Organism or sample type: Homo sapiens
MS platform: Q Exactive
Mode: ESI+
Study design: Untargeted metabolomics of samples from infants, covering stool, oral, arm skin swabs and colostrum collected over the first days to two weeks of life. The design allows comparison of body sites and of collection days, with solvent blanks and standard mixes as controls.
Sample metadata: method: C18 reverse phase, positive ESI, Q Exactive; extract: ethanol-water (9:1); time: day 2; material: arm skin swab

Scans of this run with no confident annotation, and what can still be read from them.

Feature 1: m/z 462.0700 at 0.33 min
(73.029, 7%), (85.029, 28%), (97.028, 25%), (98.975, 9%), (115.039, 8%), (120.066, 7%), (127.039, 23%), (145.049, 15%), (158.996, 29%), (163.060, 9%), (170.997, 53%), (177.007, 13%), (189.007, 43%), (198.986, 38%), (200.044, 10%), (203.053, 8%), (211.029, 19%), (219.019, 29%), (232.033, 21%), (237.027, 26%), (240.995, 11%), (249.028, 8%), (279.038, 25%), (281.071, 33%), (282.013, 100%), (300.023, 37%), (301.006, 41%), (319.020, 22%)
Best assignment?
Small ions: 120.066 C4H10NO3+, 115.039 C5H7O3+, 85.029 C4H5O2+, 73.029 C3H5O2+.

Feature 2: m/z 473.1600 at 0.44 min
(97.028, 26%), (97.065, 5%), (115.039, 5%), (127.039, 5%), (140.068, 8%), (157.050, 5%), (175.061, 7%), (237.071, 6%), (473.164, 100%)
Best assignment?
Small ions: 115.039 C5H7O3+, 97.065 C6H9O+.

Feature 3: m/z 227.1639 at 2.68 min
(55.055, 6%) = C4H7+, (67.055, 8%) = C5H7+, (69.070, 7%) = C5H9+, (71.049, 7%) = C4H7O+, (79.054, 13%) = C6H7+, (81.070, 15%) = C6H9+, (83.086, 11%) = C6H11+, (93.070, 26%) = C7H9+, (95.049, 8%) = C6H7O+, (95.086, 36%) = C7H11+, (99.044, 10%) = C5H7O2+, (107.049, 9%) = C7H7O+, (107.086, 26%) = C8H11+, (109.101, 15%) = C8H13+, (119.086, 14%) = C9H11+, (121.065, 6%) = C8H9O+, (121.101, 20%) = C9H13+, (123.080, 9%), (125.096, 6%) = C8H13O+, (133.101, 8%) = C10H13+, (135.117, 68%) = C10H15+, (136.120, 8%), (145.101, 34%) = C11H13+, (151.112, 7%) = C10H15O+, (163.112, 100%) = C11H15O+, (164.115, 12%), (181.122, 18%) = C11H17O2+, (209.117, 8%)
What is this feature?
C13H23O3+; most likely C13H22O3 as [M+H]+. No structure assigned.

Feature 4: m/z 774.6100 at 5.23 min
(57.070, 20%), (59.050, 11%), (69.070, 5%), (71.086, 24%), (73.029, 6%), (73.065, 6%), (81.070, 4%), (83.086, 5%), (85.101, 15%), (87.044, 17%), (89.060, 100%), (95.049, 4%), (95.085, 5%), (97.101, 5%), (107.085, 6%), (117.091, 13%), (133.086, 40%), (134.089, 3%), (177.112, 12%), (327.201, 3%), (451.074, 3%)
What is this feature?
Small ions: 107.085 C8H11+, 89.060 C4H9O2+, 87.044 C4H7O2+, 85.101 C6H13+, 83.086 C6H11+, 73.065 C4H9O+, 73.029 C3H5O2+, 71.086 C5H11+, 69.070 C5H9+, 59.050 C3H7O+, 57.070 C4H9+.

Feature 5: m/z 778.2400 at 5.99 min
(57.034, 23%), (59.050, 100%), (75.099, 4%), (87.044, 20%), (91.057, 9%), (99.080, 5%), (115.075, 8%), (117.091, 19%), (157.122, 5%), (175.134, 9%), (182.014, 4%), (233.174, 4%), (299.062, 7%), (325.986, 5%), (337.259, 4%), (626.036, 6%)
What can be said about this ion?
Small ions: 87.044 C4H7O2+, 59.050 C3H7O+, 57.034 C3H5O+.

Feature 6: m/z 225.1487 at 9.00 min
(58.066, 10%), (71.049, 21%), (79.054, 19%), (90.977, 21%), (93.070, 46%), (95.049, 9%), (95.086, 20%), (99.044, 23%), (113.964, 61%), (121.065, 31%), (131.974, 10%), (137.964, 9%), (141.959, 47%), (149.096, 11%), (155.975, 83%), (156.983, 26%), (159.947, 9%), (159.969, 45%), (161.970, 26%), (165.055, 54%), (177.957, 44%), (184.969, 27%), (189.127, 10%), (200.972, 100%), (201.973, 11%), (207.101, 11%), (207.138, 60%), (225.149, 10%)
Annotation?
Composition C13H21O3+; not identified further. This scan alone may not settle the call. Some main peaks are unassigned, so the spectrum may be mixed.
